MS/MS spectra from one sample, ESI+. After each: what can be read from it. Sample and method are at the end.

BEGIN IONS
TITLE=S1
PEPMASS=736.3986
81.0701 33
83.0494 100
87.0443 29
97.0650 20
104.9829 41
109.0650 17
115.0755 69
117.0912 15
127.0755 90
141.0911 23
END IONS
By mass alone: 127.0755 C7H11O2+, 115.0755 C6H11O2+, 83.0494 C5H7O+. Retention time: 533 s.

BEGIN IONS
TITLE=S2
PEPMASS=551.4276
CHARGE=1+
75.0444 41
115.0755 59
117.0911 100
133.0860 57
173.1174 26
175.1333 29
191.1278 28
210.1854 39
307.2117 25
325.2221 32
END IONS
C28H59N2O8+; most likely C28H55NO8 as [M+NH4]+. No structure assigned. Retention time: 588 s.

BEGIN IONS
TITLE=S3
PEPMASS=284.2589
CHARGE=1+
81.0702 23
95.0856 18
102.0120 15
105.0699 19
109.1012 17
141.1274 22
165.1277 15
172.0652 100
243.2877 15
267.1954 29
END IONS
Tentative composition C17H34NO2+. Retention time: 618 s.

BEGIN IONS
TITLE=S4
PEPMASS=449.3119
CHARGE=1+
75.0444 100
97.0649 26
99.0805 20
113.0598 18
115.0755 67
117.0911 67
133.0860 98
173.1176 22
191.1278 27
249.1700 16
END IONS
Tentative composition C23H45O8+. Another ion of the same compound would help confirm this. Retention time: 566 s.

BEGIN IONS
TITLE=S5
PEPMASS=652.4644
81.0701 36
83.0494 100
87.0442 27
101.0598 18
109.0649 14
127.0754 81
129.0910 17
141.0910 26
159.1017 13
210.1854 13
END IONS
By mass alone: 127.0754 C7H11O2+, 83.0494 C5H7O+, 81.0701 C6H9+. Tentative formulas, best first: C33H66NO11+, score 0.55. The first would be C33H62O11 as [M+NH4]+. Retention time: 561 s.

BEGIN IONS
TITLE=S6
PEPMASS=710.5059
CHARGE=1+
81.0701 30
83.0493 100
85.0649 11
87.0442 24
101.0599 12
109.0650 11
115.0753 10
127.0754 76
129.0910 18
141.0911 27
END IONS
By mass alone: 127.0754 C7H11O2+, 83.0493 C5H7O+, 81.0701 C6H9+. Tentative formulas, best first: C36H72NO12+, score 0.67. The first would be C36H68O12 as [M+NH4]+. Retention time: 576 s.

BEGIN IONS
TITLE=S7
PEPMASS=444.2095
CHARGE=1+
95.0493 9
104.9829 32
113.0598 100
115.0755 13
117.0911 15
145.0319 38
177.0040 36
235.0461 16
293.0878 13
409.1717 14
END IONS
Precursor loses H2O + NH3 to 409.1717. By mass alone: 117.0911 C6H13O2+, 115.0755 C6H11O2+, 113.0598 C6H9O2+. Retention time: 484 s.

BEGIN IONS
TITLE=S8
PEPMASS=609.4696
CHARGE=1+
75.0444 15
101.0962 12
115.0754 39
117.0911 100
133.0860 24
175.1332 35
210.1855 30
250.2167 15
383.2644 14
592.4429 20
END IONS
Precursor loses NH3 to 592.4429. By mass alone: 133.0860 C6H13O3+, 117.0911 C6H13O2+, 115.0754 C6H11O2+. Commonly read as 133.0860 (polyethylene glycol unit), though other structures fit. Tentative formulas, best first: C31H65N2O9+, score 0.46. Retention time: 600 s.

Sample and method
Source given for the study: environmental samples
Acquired on: Q Exactive
Preparation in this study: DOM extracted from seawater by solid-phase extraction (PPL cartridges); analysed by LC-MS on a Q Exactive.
Sample: setting: coral reef; method: Q Exactive LC-MS; material: coral reef seawater dissolved organic matter; extract: solid-phase extraction (PPL)
Dataset: DOM - Curacao Coral Reef
Keywords: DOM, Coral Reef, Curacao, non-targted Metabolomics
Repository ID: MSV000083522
